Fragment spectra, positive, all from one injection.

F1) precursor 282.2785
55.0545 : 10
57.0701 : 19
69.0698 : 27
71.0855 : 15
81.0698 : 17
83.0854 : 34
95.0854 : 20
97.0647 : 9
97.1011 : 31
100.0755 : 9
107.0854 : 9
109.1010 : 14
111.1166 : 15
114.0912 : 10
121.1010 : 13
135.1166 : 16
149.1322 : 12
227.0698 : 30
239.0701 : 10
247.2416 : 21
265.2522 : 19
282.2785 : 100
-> Likely formula C18H35NO ([M+H]+, ion C18H36NO+). Class: Fatty Acyls. Estimated probability 0.71. Retention time: 506 s.
Annotated peaks: m/z 55.0545 C4H7+ | m/z 57.0701 C4H9+ | m/z 69.0698 C5H9+ | m/z 71.0855 C5H11+ | m/z 81.0698 C6H9+ | m/z 83.0854 C6H11+ | m/z 95.0854 C7H11+ | m/z 97.0647 C6H9O+ | m/z 97.1011 C7H13+ | m/z 100.0755 C5H10NO+ | m/z 107.0854 C8H11+ | m/z 109.1010 C8H13+ | m/z 111.1166 C8H15+ | m/z 114.0912 C6H12NO+ | m/z 121.1010 C9H13+ | m/z 135.1166 C10H15+ | m/z 149.1322 C11H17+ | m/z 247.2416 C18H31+ (loss of H2O + NH3) | m/z 265.2522 C18H33O+ (loss of NH3) | m/z 282.2785 C18H36NO+ precursor

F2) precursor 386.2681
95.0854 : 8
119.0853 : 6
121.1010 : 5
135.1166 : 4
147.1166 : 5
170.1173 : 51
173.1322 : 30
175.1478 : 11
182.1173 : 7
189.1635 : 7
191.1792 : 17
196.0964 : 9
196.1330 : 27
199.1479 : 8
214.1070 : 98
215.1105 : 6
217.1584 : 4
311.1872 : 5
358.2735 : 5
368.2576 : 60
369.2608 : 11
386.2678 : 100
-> Likely formula C24H35NO3 ([M+H]+, ion C24H36NO3+). Estimated probability 0.92. Retention time: 511 s.
Annotated peaks: m/z 95.0854 C7H11+ | m/z 119.0853 C9H11+ | m/z 121.1010 C9H13+ | m/z 135.1166 C10H15+ | m/z 147.1166 C11H15+ | m/z 170.1173 C9H16NO2+ | m/z 173.1322 C13H17+ | m/z 175.1478 C13H19+ | m/z 182.1173 C10H16NO2+ | m/z 189.1635 C14H21+ | m/z 191.1792 C14H23+ | m/z 196.0964 C10H14NO3+ | m/z 196.1330 C11H18NO2+ | m/z 199.1479 C15H19+ | m/z 217.1584 C15H21O+ | m/z 358.2735 C23H36NO2+ (loss of CO) | m/z 368.2576 C24H34NO2+ (loss of H2O) | m/z 386.2678 C24H36NO3+ precursor

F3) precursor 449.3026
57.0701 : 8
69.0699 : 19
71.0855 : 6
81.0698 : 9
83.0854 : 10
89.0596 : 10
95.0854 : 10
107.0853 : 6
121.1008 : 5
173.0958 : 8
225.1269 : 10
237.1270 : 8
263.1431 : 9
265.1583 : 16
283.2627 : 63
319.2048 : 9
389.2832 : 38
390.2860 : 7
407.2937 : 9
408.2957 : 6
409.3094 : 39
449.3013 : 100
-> Tentative composition C28H42NaO3+. Another ion of the same compound would help confirm this. Estimated probability 0.67. Retention time: 505 s.
Annotated peaks: m/z 57.0701 C4H9+ | m/z 69.0699 C5H9+ | m/z 71.0855 C5H11+ | m/z 81.0698 C6H9+ | m/z 83.0854 C6H11+ | m/z 95.0854 C7H11+ | m/z 107.0853 C8H11+ | m/z 121.1008 C9H13+ | m/z 173.0958 C12H13O+ | m/z 225.1269 C16H17O+ | m/z 237.1270 C17H17O+ | m/z 265.1583 C19H21O+ | m/z 283.2627 C18H35O2+ | m/z 389.2832 C28H37O+ (loss of H5NaO2) | m/z 407.2937 C28H39O2+ (loss of H3NaO) | m/z 409.3094 C28H41O2+ (loss of HNaO) | m/z 449.3013 C28H42NaO3+ precursor

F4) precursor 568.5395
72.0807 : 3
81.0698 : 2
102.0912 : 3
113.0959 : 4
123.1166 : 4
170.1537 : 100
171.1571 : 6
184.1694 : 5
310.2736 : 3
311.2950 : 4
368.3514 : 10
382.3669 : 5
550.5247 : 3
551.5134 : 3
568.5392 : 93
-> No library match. Ranked ion formulas (unconfirmed): C34H70N3O3+ (score 0.66, explains 79%). If right, neutral C34H69N3O3, [M+H]+. Assuming C34H70N3O3+: fragment formulas: 382.3669 C24H48NO2+, 368.3514 C23H46NO2+, 184.1694 C11H22NO+, 170.1537 C10H20NO+, 123.1166 C9H15+, 113.0959 C7H13O+. Retention time: 505 s.

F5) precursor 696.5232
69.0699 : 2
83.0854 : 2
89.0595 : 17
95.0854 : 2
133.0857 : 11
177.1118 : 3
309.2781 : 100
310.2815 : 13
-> Tentatively CCCCCCCCC=CCCCCCCCC(=O)OCCOCCOCCOCCOCCOCCOCCOCCOCCO or a related isomer (C36H70O11, [M+NH4]+). Class: Fatty Acyls. Estimated probability 0.65. Retention time: 506 s.
Annotated peaks: m/z 89.0595 C4H9O2+ | m/z 133.0857 C6H13O3+ | m/z 309.2781 C20H37O2+
Chance of each structure for C36H70O11 [M+NH4]+: CCCCCCCCC=CCCCCCCCC(=O)OCCOCCOCCOCCOCCOCCOCCOCCOCCO 0.65 | not listed 0.35

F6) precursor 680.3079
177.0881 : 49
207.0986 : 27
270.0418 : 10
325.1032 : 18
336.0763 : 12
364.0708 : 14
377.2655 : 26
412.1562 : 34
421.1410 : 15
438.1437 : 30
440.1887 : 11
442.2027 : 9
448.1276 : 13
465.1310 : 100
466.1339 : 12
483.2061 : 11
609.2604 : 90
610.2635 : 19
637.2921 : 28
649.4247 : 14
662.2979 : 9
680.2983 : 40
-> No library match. Formula: undetermined. Retention time: 502 s.

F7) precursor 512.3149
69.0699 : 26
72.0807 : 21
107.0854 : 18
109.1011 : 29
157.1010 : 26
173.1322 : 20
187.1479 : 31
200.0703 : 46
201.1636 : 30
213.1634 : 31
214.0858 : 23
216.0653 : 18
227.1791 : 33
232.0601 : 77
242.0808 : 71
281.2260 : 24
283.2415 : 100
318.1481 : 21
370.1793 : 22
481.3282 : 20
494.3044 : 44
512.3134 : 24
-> Tentative composition C34H42NO3+. Estimated probability 0.57. Retention time: 510 s.
Annotated peaks: m/z 69.0699 C5H9+ | m/z 72.0807 C4H10N+ | m/z 107.0854 C8H11+ | m/z 109.1011 C8H13+ | m/z 157.1010 C12H13+ | m/z 173.1322 C13H17+ | m/z 187.1479 C14H19+ | m/z 200.0703 C12H10NO2+ | m/z 201.1636 C15H21+ | m/z 213.1634 C16H21+ | m/z 214.0858 C13H12NO2+ | m/z 216.0653 C12H10NO3+ | m/z 227.1791 C17H23+ | m/z 242.0808 C14H12NO3+ | m/z 281.2260 C21H29+ | m/z 283.2415 C21H31+ | m/z 318.1481 C21H20NO2+ | m/z 370.1793 C25H24NO2+ | m/z 494.3044 C34H40NO2+ (loss of H2O) | m/z 512.3134 C34H42NO3+ precursor

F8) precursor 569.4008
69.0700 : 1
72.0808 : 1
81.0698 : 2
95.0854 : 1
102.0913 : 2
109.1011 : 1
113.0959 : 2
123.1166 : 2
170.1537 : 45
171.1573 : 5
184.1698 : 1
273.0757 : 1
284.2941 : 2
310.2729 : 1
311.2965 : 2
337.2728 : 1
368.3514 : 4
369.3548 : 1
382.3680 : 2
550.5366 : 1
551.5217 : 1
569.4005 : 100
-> Ion formula C30H58NaO8+; adduct and structure open. Another ion of the same compound would help confirm this. Retention time: 512 s.

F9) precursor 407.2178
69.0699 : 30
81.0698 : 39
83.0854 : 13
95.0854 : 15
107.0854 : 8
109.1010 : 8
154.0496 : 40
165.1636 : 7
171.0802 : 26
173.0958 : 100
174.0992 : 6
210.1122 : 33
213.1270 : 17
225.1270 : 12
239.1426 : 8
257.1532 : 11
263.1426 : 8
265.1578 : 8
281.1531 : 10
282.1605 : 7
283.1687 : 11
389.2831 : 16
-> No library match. Ranked ion formulas (unconfirmed): C21H31N2O6+ (score 0.12, explains 95%). By mass alone: 165.1636 C12H21+, 154.0496 C7H8NO3+, 109.1010 C8H13+, 107.0854 C8H11+, 95.0854 C7H11+, 83.0854 C6H11+, 81.0698 C6H9+, 69.0699 C5H9+. Retention time: 504 s.

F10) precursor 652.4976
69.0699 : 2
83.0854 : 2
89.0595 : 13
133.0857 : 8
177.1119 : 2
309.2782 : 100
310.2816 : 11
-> Tentatively CCCCCCCCC=CCCCCCCCC(=O)OCCOCCOCCOCCOCCOCCOCCOCCO or a related isomer (C34H66O10, [M+NH4]+). Class: Fatty Acyls. Estimated probability 0.59. Retention time: 508 s.
Annotated peaks: m/z 309.2782 C20H37O2+
Chance of each structure for C34H66O10 [M+NH4]+: CCCCCCCCC=CCCCCCCCC(=O)OCCOCCOCCOCCOCCOCCOCCOCCO 0.59 | not listed 0.41

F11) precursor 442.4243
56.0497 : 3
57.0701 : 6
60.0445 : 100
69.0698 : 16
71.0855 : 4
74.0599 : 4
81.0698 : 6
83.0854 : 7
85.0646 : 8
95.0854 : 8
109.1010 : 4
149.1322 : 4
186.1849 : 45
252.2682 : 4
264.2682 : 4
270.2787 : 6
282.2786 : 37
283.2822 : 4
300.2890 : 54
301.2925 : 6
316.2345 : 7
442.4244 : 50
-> Tentatively the lipid Cer 27:0;O2 (C27H55NO3, [M+H]+). Estimated probability 0.51. Retention time: 513 s.
Annotated peaks: m/z 57.0701 C4H9+ | m/z 60.0445 C2H6NO+ | m/z 69.0698 C5H9+ | m/z 74.0599 C3H8NO+ | m/z 81.0698 C6H9+ | m/z 83.0854 C6H11+ | m/z 85.0646 C5H9O+ | m/z 95.0854 C7H11+ | m/z 149.1322 C11H17+ | m/z 186.1849 C11H24NO+ | m/z 270.2787 C17H36NO+ | m/z 282.2786 C18H36NO+ | m/z 300.2890 C18H38NO2+ | m/z 442.4244 C27H56NO3+ precursor

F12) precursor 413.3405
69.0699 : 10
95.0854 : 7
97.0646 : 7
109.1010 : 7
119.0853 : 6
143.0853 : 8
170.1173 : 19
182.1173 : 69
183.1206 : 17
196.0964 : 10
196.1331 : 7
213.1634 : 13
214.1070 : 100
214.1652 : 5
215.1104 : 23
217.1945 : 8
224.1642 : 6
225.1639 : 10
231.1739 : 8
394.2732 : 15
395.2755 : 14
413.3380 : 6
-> Likely formula C28H44O2 ([M+H]+, ion C28H45O2+). Much of the strong signal is not assigned to this ion. Retention time: 506 s.

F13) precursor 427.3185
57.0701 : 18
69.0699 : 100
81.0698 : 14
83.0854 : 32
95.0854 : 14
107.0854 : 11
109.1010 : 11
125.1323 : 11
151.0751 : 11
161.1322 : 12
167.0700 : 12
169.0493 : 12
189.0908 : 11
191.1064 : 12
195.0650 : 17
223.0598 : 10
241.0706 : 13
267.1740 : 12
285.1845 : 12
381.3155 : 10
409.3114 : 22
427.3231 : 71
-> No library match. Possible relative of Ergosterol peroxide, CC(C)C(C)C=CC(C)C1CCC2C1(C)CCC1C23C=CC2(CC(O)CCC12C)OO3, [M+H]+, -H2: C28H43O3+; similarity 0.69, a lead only. Ranked ion formulas (unconfirmed): C28H43O3+ (score 0.86, explains 80%). Assuming C28H43O3+: main product ions: 381.3155 C27H41O+, 285.1845 C19H25O2+, 267.1740 C19H23O+, 191.1064 C12H15O2+, 189.0908 C12H13O2+, 167.0700 C9H11O3+, 161.1322 C12H17+, 151.0751 C9H11O2+, 125.1323 C9H17+, 109.1010 C8H13+, 107.0854 C8H11+, 95.0854 C7H11+, 83.0854 C6H11+, 81.0698 C6H9+, 69.0699 C5H9+, 57.0701 C4H9+. Retention time: 511 s.

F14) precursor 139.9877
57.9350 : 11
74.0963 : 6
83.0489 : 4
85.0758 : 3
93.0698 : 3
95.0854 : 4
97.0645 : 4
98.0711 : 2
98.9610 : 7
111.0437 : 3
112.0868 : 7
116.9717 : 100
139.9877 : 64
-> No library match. Formula: undetermined. Retention time: 509 s.

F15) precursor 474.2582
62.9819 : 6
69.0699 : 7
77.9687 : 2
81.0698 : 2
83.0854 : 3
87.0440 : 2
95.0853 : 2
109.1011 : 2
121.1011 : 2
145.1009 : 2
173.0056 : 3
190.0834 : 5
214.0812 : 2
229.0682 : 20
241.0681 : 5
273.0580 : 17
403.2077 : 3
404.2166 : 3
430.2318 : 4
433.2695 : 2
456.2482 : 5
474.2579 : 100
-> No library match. Formula: undetermined. Losses from the precursor: H2O to 456.2482. By mass alone: 145.1009 C11H13+, 121.1011 C9H13+, 109.1011 C8H13+, 95.0853 C7H11+, 87.0440 C4H7O2+, 83.0854 C6H11+, 81.0698 C6H9+, 69.0699 C5H9+. Retention time: 503 s.

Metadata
Source: Alternaria
Instrument: Q Exactive
Preparation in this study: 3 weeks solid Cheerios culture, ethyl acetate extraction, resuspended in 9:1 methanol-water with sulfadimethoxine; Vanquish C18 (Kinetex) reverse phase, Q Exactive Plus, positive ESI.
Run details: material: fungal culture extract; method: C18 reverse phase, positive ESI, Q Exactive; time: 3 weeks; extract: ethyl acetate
Dataset: Chemical and Genetic Fungal Diversity
Keywords: LCMS, ALTERNARIA
Accession: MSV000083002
